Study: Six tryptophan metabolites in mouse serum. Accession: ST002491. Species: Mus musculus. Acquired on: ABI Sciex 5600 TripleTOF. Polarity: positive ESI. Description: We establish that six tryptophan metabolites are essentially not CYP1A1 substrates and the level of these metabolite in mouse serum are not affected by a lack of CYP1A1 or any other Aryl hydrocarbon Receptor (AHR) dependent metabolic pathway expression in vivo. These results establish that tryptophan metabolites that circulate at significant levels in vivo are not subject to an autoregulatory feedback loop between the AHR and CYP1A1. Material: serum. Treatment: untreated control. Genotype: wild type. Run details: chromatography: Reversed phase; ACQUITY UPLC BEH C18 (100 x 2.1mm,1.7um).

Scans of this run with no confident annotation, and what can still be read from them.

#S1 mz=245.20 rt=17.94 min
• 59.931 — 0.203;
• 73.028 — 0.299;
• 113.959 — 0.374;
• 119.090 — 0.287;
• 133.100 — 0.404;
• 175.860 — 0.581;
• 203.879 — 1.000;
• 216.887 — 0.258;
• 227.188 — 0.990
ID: Reads as inorganic or metal-containing ion. This scan alone may not settle the call.

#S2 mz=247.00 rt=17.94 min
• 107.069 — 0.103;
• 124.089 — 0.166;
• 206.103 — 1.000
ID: Reads as inorganic or metal-containing ion. This scan alone may not settle the call.

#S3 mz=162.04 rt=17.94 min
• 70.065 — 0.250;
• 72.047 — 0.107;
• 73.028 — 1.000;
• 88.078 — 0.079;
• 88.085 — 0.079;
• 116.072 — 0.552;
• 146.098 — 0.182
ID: Formula: undetermined. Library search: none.

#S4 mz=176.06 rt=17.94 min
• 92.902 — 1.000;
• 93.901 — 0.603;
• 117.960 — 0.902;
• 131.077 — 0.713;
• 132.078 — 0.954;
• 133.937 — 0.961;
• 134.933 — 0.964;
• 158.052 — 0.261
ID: Reads as inorganic or metal-containing ion. This scan alone may not settle the call.

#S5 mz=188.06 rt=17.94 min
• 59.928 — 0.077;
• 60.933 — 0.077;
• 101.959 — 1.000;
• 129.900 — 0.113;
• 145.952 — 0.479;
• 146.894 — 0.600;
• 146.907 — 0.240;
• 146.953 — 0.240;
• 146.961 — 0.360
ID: Reads as inorganic or metal-containing ion. This scan alone may not settle the call.

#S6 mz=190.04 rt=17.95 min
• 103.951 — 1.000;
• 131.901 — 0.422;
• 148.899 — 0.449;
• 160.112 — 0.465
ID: Reads as inorganic or metal-containing ion. This scan alone may not settle the call.

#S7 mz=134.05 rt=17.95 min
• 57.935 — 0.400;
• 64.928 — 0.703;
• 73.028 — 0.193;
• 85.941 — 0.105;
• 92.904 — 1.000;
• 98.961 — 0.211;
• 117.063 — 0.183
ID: Reads as inorganic or metal-containing ion.

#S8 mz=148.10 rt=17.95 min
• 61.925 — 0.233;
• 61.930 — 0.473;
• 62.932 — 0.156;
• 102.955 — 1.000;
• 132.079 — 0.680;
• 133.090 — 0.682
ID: Reads as inorganic or metal-containing ion. This scan alone may not settle the call.

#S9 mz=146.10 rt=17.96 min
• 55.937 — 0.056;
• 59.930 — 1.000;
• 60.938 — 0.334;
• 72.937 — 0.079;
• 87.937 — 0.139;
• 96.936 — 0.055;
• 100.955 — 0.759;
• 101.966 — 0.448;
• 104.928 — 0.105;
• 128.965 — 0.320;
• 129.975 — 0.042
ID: Reads as inorganic or metal-containing ion.

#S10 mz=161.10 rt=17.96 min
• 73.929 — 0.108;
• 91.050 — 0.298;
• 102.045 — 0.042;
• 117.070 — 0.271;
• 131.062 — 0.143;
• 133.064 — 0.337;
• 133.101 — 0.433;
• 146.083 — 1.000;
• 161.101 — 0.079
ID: Formula: undetermined. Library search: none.

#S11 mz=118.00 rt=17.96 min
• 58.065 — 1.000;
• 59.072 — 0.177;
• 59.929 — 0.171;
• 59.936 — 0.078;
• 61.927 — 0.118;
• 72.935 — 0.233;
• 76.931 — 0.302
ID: Reads as inorganic or metal-containing ion. This scan alone may not settle the call.

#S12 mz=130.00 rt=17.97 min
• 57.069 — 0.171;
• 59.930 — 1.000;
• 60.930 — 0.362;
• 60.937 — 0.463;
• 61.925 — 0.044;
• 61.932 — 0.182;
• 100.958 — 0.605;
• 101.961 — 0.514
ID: Reads as inorganic or metal-containing ion.

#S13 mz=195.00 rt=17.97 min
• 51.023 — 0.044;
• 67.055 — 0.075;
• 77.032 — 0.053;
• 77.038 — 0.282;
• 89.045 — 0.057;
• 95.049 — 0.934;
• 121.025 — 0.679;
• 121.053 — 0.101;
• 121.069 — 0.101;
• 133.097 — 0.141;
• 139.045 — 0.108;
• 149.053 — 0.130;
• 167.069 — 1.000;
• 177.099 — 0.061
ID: Formula: undetermined. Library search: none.

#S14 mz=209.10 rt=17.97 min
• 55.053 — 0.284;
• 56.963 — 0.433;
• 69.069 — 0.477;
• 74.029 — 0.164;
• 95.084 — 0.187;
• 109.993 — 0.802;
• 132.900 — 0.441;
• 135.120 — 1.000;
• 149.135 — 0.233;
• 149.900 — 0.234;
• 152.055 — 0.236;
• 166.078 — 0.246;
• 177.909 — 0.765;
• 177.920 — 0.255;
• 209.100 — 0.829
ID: Reads as inorganic or metal-containing ion. This scan alone may not settle the call.

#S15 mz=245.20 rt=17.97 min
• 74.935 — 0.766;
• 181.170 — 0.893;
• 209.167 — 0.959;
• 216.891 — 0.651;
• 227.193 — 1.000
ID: Reads as inorganic or metal-containing ion. This scan alone may not settle the call.

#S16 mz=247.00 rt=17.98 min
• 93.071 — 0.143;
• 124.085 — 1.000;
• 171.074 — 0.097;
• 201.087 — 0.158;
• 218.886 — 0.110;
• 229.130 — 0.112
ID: Reads as inorganic or metal-containing ion. This scan alone may not settle the call.
